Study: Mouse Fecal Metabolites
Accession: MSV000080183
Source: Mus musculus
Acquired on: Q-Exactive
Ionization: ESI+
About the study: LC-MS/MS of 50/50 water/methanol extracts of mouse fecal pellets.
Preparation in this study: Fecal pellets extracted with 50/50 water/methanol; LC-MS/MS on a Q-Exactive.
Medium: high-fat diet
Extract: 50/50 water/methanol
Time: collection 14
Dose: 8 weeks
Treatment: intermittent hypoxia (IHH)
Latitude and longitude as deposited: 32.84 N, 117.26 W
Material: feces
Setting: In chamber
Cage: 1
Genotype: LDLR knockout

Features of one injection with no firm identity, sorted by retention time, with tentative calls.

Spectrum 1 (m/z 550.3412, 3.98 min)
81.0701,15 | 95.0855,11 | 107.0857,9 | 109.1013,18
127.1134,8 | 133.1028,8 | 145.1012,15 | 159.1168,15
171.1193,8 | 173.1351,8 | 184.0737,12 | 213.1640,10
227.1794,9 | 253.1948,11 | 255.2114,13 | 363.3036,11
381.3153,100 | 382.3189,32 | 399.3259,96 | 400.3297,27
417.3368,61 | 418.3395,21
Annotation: Ion C27H52NO8S+, likely [M+NH4]+ of C27H48O8S; structure open.

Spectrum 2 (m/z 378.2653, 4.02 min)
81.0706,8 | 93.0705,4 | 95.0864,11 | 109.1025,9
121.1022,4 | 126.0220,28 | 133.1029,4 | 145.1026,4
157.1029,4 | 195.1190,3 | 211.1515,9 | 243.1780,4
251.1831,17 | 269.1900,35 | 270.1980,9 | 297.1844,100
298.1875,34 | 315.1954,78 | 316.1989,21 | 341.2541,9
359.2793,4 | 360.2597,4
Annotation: Ion C22H36NO4+, likely [M+NH4]+ of C22H32O4; structure open. Estimated probability 0.88.

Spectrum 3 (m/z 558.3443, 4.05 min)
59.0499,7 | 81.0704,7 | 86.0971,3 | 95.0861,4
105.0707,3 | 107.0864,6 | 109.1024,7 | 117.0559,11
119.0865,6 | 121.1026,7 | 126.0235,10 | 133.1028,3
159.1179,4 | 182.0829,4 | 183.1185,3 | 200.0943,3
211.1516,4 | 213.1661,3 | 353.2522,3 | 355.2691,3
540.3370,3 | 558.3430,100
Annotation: Best ion formula, uncertain: C29H52NO7S+. This scan alone may not settle the call.

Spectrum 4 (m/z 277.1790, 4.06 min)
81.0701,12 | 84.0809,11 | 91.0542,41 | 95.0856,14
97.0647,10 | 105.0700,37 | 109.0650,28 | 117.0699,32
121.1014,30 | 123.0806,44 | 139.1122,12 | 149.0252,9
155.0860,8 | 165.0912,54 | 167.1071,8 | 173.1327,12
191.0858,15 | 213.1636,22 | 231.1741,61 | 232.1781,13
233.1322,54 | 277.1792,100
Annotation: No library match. No formula scored well. Mass differences fit CH2O2 to 231.1741, CH2O2 + H2O to 213.1636. Fragments with one fitting formula: 139.1122 C9H15O+, 121.1014 C9H13+, 117.0699 C9H9+, 109.0650 C7H9O+, 105.0700 C8H9+, 95.0856 C7H11+, 91.0542 C7H7+, 81.0701 C6H9+.

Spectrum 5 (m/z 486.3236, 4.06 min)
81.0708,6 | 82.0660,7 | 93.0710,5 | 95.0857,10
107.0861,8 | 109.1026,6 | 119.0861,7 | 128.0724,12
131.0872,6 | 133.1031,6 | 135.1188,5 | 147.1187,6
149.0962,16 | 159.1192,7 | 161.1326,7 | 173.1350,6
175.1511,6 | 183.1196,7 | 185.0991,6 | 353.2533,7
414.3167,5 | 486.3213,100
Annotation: Best ion formula, uncertain: C29H44NO5+. This scan alone may not settle the call.

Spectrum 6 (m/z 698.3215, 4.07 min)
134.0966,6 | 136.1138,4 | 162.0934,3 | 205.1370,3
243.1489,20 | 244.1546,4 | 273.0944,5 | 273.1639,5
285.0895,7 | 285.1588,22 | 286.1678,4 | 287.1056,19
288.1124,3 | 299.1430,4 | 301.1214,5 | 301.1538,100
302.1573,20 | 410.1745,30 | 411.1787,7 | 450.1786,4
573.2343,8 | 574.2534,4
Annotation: Ion C35H48N5O8S+, likely [M+H]+ of C35H47N5O8S; structure open. Likely class: Tetrapyrroles and derivatives. Estimated probability 0.90.
Candidates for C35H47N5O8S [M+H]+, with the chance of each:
  C=CC1=C(C)C(Cc2[nH]c(Cc3[nH]c(CC4NC(=O)C(C)=C4CC)c(C)c3CCC(=O)NCCS(=O)(=O)O)c(CCC(=O)O)c2C)NC1=O (in silico) 6%
  C=CC1=C(C)C(Cc2[nH]c(Cc3[nH]c(CC4NC(=O)C(CC)=C4C)c(C)c3CCC(=O)NCCS(=O)(=O)O)c(CCC(=O)O)c2C)NC1=O (in silico) 4%
  not listed 90%

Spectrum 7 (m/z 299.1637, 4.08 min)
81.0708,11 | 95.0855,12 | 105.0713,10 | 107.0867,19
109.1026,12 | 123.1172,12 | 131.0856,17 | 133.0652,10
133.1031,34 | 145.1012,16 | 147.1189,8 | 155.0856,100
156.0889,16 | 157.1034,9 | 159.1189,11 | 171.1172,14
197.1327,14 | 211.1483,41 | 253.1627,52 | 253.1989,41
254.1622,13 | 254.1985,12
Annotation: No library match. No formula scored well. Fragments with one fitting formula: 171.1172 C13H15+, 155.0856 C12H11+, 145.1012 C11H13+, 131.0856 C10H11+, 123.1172 C9H15+, 95.0855 C7H11+, 81.0708 C6H9+.

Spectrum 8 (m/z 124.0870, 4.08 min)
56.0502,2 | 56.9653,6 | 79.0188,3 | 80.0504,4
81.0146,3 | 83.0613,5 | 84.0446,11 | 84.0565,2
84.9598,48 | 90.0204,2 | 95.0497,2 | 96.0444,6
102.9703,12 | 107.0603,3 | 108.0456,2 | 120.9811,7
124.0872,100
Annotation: Best ion formula, uncertain: C6H10N3+. The call may need more than this one scan.

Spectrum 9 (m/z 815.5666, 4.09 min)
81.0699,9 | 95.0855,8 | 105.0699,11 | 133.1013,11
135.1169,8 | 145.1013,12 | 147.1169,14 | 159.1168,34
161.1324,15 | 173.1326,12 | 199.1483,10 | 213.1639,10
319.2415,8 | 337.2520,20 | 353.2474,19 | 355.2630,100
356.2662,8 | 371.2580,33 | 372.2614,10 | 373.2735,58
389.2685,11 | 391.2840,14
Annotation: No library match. No formula scored well. Fragments with one fitting formula: 173.1326 C13H17+, 161.1324 C12H17+, 159.1168 C12H15+, 147.1169 C11H15+, 145.1013 C11H13+, 133.1013 C10H13+, 105.0699 C8H9+, 81.0699 C6H9+.

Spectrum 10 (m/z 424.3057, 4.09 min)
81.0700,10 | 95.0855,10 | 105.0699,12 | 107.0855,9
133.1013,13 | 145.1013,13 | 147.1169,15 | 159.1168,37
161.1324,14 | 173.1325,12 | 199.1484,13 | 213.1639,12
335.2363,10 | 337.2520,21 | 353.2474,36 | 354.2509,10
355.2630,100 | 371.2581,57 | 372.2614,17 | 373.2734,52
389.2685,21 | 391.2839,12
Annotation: Best ion formula, uncertain: C24H42NO5+. Estimated probability 0.62.
Candidates, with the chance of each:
  CC(CCC(=O)O)C1CCC2C3C(OO)C=C4CC(O)CCC4(C)C3CCC12C as [M+NH4]+ (in silico) 10%
  CC(CCC(=O)O)C1CCC2C3C(ON)CC4CC(O)CCC4(C)C3CC(O)C12C as [M+H]+ 5%
  not listed 85%

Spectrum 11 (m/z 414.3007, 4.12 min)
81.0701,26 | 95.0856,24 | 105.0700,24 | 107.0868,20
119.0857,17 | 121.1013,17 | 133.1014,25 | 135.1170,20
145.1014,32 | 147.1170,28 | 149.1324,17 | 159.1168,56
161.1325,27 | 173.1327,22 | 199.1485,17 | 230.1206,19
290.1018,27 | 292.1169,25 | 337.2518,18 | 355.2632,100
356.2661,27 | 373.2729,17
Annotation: Tentatively Glycoursodeoxycholic acid, CC(CCC(=O)NCC(=O)O)C1CCC2C3C(O)CC4CC(O)CCC4(C)C3CCC12C or a related isomer (C26H43NO5, [M+H-2H2O]+). Likely class: Steroids and steroid derivatives. Estimated probability 0.69.
Candidates, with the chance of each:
  Glycoursodeoxycholic acid, CC(CCC(=O)NCC(=O)O)C1CCC2C3C(O)CC4CC(O)CCC4(C)C3CCC12C as [M+H-2H2O]+ 20%
  Glycohyodeoxycholic acid, CC(CCC(=O)NCC(=O)O)C1CCC2C3CC(O)C4CC(O)CCC4(C)C3CCC12C as [M+H-2H2O]+ 8%
  CC(CCC(=O)O)C1CCC2C3C(O)CC4CC(OC(=O)CN)CCC4(C)C3CCC12C as [M+H-2H2O]+ 7%
  CC(CCC(=O)NCC(=O)O)C1CCC2C3CC=C4CC(O)CCC4(C)C3CCC12C as [M+H-H2O]+ 4%
  not listed 61%

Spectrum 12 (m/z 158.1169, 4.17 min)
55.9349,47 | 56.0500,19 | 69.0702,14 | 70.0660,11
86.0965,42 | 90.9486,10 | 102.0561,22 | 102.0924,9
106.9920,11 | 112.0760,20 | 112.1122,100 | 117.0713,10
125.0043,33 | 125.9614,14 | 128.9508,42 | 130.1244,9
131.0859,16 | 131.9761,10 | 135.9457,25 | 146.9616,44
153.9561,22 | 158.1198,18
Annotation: Ion C8H16NO2+, likely [M+H]+ of C8H15NO2; structure open. Some main peaks are unassigned, so the spectrum may be mixed.

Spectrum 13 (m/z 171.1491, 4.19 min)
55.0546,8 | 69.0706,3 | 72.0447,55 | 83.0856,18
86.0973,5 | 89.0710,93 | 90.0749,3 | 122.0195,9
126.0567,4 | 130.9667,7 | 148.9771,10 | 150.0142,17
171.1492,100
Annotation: Tentatively 3-Cyclohexyl-1,1-dimethylurea, CN(C)C(=O)NC1CCCCC1 (C9H18N2O, [M+H]+). Estimated probability 0.62.
Candidates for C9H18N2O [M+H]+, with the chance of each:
  3-Cyclohexyl-1,1-dimethylurea, CN(C)C(=O)NC1CCCCC1 62%
  not listed 38%

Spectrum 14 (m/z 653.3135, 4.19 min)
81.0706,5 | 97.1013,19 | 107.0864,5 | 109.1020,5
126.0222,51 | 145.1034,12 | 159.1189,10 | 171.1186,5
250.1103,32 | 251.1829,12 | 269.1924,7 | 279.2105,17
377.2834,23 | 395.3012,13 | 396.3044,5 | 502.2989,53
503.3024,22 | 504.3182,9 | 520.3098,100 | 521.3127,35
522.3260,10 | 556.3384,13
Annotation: Best ion formula, uncertain: C29H53N2O10S2+. This ion alone may not settle the call. Estimated probability 0.61.

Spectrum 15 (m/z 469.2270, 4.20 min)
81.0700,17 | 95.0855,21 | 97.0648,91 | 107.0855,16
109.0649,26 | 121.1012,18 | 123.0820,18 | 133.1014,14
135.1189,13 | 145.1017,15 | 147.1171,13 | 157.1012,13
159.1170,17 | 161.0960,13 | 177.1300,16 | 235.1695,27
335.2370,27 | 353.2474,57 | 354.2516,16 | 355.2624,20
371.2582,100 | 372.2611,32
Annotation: Ion C24H37O7S+, likely [M+H]+ of C24H36O7S; structure open. Likely class: Steroids and steroid derivatives. Estimated probability 0.89.
